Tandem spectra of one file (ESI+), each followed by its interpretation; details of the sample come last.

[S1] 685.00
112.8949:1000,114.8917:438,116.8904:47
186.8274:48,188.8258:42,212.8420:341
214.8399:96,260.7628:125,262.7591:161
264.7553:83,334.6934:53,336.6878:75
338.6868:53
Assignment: Reads as inorganic or metal-containing ion. RT = 61 s

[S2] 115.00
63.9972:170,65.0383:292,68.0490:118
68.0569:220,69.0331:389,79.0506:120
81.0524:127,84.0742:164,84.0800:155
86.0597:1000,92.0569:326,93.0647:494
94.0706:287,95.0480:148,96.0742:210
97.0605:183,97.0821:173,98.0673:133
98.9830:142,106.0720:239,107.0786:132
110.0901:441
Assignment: Unknown. RT = 61 s

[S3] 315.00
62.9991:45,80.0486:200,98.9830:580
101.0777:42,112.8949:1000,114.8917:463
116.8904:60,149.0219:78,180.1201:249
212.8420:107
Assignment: Reads as inorganic or metal-containing ion. This scan alone may not settle the call. RT = 61 s

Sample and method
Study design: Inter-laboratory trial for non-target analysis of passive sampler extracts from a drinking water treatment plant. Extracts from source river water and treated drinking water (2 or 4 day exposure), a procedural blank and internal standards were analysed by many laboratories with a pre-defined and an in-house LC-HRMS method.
Run type: blank
Method: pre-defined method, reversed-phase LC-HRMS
